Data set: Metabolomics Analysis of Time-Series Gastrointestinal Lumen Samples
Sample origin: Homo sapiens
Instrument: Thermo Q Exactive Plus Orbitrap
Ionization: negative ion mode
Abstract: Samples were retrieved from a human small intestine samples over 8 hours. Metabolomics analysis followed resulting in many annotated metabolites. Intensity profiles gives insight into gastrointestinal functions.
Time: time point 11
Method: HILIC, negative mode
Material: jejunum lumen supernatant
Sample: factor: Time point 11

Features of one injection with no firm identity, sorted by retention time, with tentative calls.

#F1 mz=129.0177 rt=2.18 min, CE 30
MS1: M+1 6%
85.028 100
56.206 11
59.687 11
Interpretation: Ion C5H5O4-, likely [M-H]- of C5H6O4; structure open. This scan alone may not settle the call.
Annotated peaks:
  85.028 = C4H5O2- (loss of CO2)
Possible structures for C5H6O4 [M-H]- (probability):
  2-hydroxy-3-(hydroxymethyl)-2H-furan-5-one, O=C1C=C(CO)C(O)O1: 6%
  4H-1,3-dioxine-6-carboxylic acid, O=C(O)C1=CCOCO1: 5%
  O=C1OCC(CO)=C1O (in silico): 4%
  something else: 85%

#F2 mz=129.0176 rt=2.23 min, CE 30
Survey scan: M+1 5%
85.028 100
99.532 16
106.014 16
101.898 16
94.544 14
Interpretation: Ion C5H5O4-, likely [M-H]- of C5H6O4; structure open. This scan alone may not settle the call.
Annotated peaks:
  85.028 = C4H5O2- (loss of CO2)
Possible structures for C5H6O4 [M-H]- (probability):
  2-hydroxy-3-(hydroxymethyl)-2H-furan-5-one, O=C1C=C(CO)C(O)O1: 6%
  4H-1,3-dioxine-6-carboxylic acid, O=C(O)C1=CCOCO1: 5%
  O=C1OCC(CO)=C1O (in silico): 3%
  something else: 86%

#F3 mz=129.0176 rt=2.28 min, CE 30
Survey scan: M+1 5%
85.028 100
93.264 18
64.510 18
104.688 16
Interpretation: Ion C5H5O4-, likely [M-H]- of C5H6O4; structure open. This scan alone may not settle the call.
Annotated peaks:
  85.028 = C4H5O2- (loss of CO2)
Possible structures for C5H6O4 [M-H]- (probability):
  2-hydroxy-3-(hydroxymethyl)-2H-furan-5-one, O=C1C=C(CO)C(O)O1: 6%
  4H-1,3-dioxine-6-carboxylic acid, O=C(O)C1=CCOCO1: 5%
  O=C1OCC(CO)=C1O (in silico): 4%
  something else: 85%

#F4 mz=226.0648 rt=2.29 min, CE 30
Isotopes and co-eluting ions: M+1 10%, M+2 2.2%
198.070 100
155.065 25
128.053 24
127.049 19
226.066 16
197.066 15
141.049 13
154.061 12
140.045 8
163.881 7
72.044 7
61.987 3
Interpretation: Ion formula C8H9N4O4-; adduct and structure open. The selected precursor is its M+1 isotope peak.

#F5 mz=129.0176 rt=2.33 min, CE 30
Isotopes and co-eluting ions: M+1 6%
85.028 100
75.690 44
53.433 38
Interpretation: Ion C5H5O4-, likely [M-H]- of C5H6O4; structure open. This scan alone may not settle the call.
Annotated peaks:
  85.028 = C4H5O2- (loss of CO2)
Possible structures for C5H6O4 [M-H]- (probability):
  2-hydroxy-3-(hydroxymethyl)-2H-furan-5-one, O=C1C=C(CO)C(O)O1: 6%
  4H-1,3-dioxine-6-carboxylic acid, O=C(O)C1=CCOCO1: 5%
  O=C1OCC(CO)=C1O (in silico): 4%
  something else: 85%

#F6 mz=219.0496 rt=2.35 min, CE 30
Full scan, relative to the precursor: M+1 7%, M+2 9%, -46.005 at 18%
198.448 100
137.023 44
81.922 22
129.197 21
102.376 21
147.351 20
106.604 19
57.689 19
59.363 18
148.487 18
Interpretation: Best ion formula, uncertain: C8H11O7-. This scan alone may not settle the call. Much of the strong signal is not assigned to this ion.

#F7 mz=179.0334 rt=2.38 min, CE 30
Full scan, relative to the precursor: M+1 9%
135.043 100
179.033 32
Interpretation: Ion C9H7O4-, likely [M-H]- of C9H8O4; structure open. This scan alone may not settle the call.
Annotated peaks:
  135.043 = C8H7O2- (loss of CO2)
  179.033 = C9H7O4- precursor
Possible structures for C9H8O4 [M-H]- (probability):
  Caffeic acid, O=C(O)C=Cc1ccc(O)c(O)c1: 31%
  Umbellic acid, O=C(O)C=Cc1ccc(O)cc1O: 5%
  2,5-Dihydroxycinnamic acid, O=C(O)C=Cc1cc(O)ccc1O: 3%
  2,3-Dihydroxycinnamic acid, O=C(O)C=Cc1cccc(O)c1O: 3%
  something else: 58%

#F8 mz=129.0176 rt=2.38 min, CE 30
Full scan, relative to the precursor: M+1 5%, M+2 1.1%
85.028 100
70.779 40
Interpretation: Ion C5H5O4-, likely [M-H]- of C5H6O4; structure open. This scan alone may not settle the call.
Annotated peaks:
  85.028 = C4H5O2- (loss of CO2)
Possible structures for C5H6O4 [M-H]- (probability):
  2-hydroxy-3-(hydroxymethyl)-2H-furan-5-one, O=C1C=C(CO)C(O)O1: 6%
  4H-1,3-dioxine-6-carboxylic acid, O=C(O)C1=CCOCO1: 5%
  O=C1OCC(CO)=C1O (in silico): 4%
  something else: 85%
